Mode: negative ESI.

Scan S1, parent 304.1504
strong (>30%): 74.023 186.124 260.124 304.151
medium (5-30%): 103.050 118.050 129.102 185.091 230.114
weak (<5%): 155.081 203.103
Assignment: The ion is C12H22N3O6-. RT 8.5 min. Energy setting: 30.
Fragment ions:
74.023 = C2H4NO2-
103.050 = C3H7N2O2-
118.050 = C4H8NO3-
129.102 = C6H13N2O-
155.081 = C7H11N2O2-
185.091 = C8H13N2O3-
186.124 = C8H16N3O2-
304.151 = C12H22N3O6- (precursor)

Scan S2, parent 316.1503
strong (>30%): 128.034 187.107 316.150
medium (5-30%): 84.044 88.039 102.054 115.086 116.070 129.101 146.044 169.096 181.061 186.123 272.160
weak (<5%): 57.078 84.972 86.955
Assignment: Neutral losses: CO2 to 272.160, C5H7NO3 to 187.107. Ranked ion formulas (unconfirmed): C13H22N3O6-, score 0.90. The first would be C13H23N3O6 as [M-H]-. Assuming C13H22N3O6-: main product ions: 272.160 C12H22N3O4-, 187.107 C8H15N2O3-, 186.123 C8H16N3O2-, 181.061 C8H9N2O3-, 169.096 C8H13N2O2-, 146.044 C5H8NO4-, 129.101 C6H13N2O-, 128.034 C5H6NO3-, 116.070 C5H10NO2-, 115.086 C5H11N2O-, 102.054 C4H8NO2-, 88.039 C3H6NO2-. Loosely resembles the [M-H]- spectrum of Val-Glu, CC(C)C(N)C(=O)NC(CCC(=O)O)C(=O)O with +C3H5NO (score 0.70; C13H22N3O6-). RT 8.5 min. Energy setting: 30.

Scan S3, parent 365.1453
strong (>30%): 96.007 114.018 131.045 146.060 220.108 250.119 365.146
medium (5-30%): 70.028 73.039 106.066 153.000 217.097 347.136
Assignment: Ranked ion formulas (unconfirmed): C16H21N4O6-, score 0.85. The first would be C16H22N4O6 as [M-H]-. Assuming C16H21N4O6-: main product ions: 217.097 C12H13N2O2-, 146.060 C9H8NO-, 131.045 C4H7N2O3-, 114.018 C4H4NO3-, 106.066 C7H8N-, 96.007 C4H2NO2-. RT 8.5 min. Energy setting: 30.

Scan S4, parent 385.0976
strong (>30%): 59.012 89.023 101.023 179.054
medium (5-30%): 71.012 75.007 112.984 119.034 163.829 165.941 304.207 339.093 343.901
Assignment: Tentative composition C13H21O13-. RT 8.6 min. Energy setting: 30.
Fragment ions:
59.012 = C2H3O2-
71.012 = C3H3O2-
89.023 = C3H5O3-
101.023 = C4H5O3-
119.034 = C4H7O4-
179.054 = C6H11O6-

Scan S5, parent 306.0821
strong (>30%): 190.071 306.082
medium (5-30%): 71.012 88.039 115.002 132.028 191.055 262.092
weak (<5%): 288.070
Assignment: Tentative composition C11H16NO9-. RT 8.7 min. Energy setting: 30.
Fragment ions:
88.039 = C3H6NO2-
115.002 = C4H3O4-
132.028 = C4H6NO4-
190.071 = C7H12NO5-
191.055 = C7H11O6-
288.070 = C11H14NO8- loss of H2O
306.082 = C11H16NO9- (precursor)

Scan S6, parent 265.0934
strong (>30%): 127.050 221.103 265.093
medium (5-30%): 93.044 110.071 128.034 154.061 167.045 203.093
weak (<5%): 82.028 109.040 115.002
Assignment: Neutral losses: CO2 to 221.103. Low-mass fragments fit 154.061 C6H8N3O2-, 128.034 C5H6NO3-, 127.050 C5H7N2O2-, 110.071 C5H8N3-, 109.040 C5H5N2O-, 93.044 C5H5N2-, 82.028 C4H4NO-. RT 8.7 min. Energy setting: 30.

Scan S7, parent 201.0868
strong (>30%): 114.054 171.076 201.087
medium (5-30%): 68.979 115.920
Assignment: Likely formula C8H14N2O4 ([M-H]-, ion C8H13N2O4-). Likely class: Carboxylic acids and derivatives. RT 8.7 min. Energy setting: 30.
Fragment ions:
114.054 = C5H8NO2- loss of C3H5NO2
171.076 = C7H11N2O3- loss of CH2O
201.087 = C8H13N2O4- (precursor)
Possible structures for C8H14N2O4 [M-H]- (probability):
Ser-Pro, NC(CO)C(=O)N1CCCC1C(=O)O 22%
other 78%

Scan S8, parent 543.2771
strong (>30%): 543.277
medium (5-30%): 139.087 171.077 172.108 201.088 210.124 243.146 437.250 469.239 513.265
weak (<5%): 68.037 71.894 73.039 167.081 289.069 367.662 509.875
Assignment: Neutral losses: CH2O to 513.265. Low-mass fragments fit 139.087 C7H11N2O-, 73.039 C2H5N2O-. Ranked ion formulas (unconfirmed): C21H44N4O10P-, score 0.12. RT 8.7 min. Energy setting: 30.

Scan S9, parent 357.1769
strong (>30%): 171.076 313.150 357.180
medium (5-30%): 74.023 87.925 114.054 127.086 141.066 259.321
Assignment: Likely formula C15H26N4O6 ([M-H]-, ion C15H25N4O6-). RT 8.8 min. Energy setting: 30.

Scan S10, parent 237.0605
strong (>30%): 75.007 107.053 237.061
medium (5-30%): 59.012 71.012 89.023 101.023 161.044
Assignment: The ion is C8H13O8-. RT 8.8 min. Energy setting: 30.

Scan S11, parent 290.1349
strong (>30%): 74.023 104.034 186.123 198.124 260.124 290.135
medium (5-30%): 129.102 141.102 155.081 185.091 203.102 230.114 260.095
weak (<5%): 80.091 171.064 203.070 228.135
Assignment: Low-mass fragments fit 155.081 C7H11N2O2-, 104.034 C3H6NO3-, 74.023 C2H4NO2-. Often a marker: 74.023 (glycinate); isomers are possible. RT 8.8 min. Energy setting: 30.

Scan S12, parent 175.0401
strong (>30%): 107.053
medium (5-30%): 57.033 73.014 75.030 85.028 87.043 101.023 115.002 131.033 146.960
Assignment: Low-mass fragments fit 101.023 C4H5O3-, 87.043 C4H7O2-, 85.028 C4H5O2-. The spectrum may be mixed. RT 8.8 min. Energy setting: 30.

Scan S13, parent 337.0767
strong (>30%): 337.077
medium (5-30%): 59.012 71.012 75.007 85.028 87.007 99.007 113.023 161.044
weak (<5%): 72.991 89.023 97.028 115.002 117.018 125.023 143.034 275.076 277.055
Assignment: Neutral losses: C6H8O6 to 161.044. Low-mass fragments fit 115.002 C4H3O4-, 113.023 C5H5O3-, 99.007 C4H3O3-, 89.023 C3H5O3-, 87.007 C3H3O3-, 85.028 C4H5O2-, 75.007 C2H3O3-. Often a marker: 113.023 (hexuronic acid or hexose fragment), 89.023 (lactate); isomers are possible. Ranked ion formulas (unconfirmed): C13H13N4O7-, score 0.10. RT 8.8 min. Energy setting: 30.

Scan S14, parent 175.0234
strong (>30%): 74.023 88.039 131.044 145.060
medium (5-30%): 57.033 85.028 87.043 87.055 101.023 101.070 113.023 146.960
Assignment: Tentative composition C6H7O6-. This scan alone may not settle the call. Much of the strong signal is not assigned to this ion. The spectrum may be mixed. RT 8.9 min. Energy setting: 30.

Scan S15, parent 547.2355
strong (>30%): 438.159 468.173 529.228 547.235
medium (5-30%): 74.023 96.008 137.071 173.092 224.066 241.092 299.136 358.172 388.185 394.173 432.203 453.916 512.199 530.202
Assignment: Low-mass fragments fit 96.008 C4H2NO2-, 74.023 C2H4NO2-. RT 8.9 min. Energy setting: 30.

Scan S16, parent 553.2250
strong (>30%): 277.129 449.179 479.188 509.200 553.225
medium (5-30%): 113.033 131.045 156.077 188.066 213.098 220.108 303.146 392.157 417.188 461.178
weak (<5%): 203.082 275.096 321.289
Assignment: Ranked ion formulas (unconfirmed): C21H38N4O11P-, score 0.53. The first would be C21H39N4O11P as [M-H]-. Assuming C21H38N4O11P-: fragments: 417.188 C17H30N4O6P-, 321.289 C20H37N2O-, 203.082 C9H16O3P-, 188.066 C6H10N3O4-, 156.077 C6H10N3O2-, 131.045 C4H7N2O3-. RT 9.0 min. Energy setting: 30.

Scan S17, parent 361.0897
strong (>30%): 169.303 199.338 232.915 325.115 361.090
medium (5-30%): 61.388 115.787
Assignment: The ion is C12H22ClO10-. This ion alone may not settle the call. Much of the strong signal is not assigned to this ion. RT 9.1 min. Energy setting: 30.

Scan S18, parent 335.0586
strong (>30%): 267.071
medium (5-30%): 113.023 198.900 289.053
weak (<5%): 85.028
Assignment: The ion is C10H16NaO11-. This ion alone may not settle the call. RT 9.2 min. Energy setting: 30.

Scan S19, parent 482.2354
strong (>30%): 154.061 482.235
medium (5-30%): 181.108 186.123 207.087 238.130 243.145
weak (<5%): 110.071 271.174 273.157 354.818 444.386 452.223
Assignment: Low-mass fragments fit 154.061 C6H8N3O2-, 110.071 C5H8N3-. RT 9.2 min. Energy setting: 30.

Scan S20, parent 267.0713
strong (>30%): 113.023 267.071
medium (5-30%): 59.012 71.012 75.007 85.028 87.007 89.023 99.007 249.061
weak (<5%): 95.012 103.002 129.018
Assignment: Neutral losses: C6H12O6 to 87.007. Ranked ion formulas (unconfirmed): C9H15O9-, score 0.81; C10H11N4O5-, score 0.15. The first would be C9H16O9 as [M-H]-. Assuming C9H15O9-: fragment formulas: 129.018 C5H5O4-, 113.023 C5H5O3-, 103.002 C3H3O4-, 99.007 C4H3O3-, 95.012 C5H3O2-, 89.023 C3H5O3-, 87.007 C3H3O3-, 85.028 C4H5O2-, 75.007 C2H3O3-, 71.012 C3H3O2-, 59.012 C2H3O2-. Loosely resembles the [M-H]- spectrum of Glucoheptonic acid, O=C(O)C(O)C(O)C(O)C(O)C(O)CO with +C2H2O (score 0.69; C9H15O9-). RT 9.2 min. Energy setting: 30.

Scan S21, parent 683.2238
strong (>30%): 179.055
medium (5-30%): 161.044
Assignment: Tentative composition C24H43O22-. RT 9.3 min. Energy setting: 30.
Fragment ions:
161.044 = C6H9O5-
179.055 = C6H11O6-

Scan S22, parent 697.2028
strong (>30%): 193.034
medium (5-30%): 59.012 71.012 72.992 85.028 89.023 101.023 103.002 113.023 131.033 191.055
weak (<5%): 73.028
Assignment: Low-mass fragments fit 113.023 C5H5O3-, 103.002 C3H3O4-, 101.023 C4H5O3-, 89.023 C3H5O3-, 85.028 C4H5O2-, 72.992 C2HO3-. Often a marker: 113.023 (hexuronic acid or hexose fragment); isomers are possible. Ranked ion formulas (unconfirmed): C25H37N4O19-, score 0.16. RT 9.3 min. Energy setting: 30.

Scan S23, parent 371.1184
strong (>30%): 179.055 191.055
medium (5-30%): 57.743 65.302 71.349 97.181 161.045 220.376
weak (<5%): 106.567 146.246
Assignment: The ion is C13H23O12-. RT 9.4 min. Energy setting: 30.
Fragment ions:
161.045 = C6H9O5-
179.055 = C6H11O6-
191.055 = C7H11O6-

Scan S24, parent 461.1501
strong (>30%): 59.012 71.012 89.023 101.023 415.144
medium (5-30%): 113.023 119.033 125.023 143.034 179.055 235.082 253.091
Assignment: The ion is C16H29O15-. Likely class: Glycerolipids. RT 9.4 min. Energy setting: 30.
Fragment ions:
59.012 = C2H3O2-
71.012 = C3H3O2-
89.023 = C3H5O3-
101.023 = C4H5O3-
113.023 = C5H5O3-
119.033 = C4H7O4-
125.023 = C6H5O3-
143.034 = C6H7O4-
179.055 = C6H11O6-
253.091 = C9H17O8-

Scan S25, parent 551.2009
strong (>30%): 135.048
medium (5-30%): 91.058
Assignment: Ranked ion formulas (unconfirmed): C21H35N4O11S-, score 0.44. RT 9.4 min. Energy setting: 30.

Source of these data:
Sample origin: Homo sapiens
Instrument: Thermo Q Exactive Plus Orbitrap
Sample metadata: time: time point 15; method: HILIC, negative mode; material: jejunum lumen supernatant; factor: Time point 15
Project: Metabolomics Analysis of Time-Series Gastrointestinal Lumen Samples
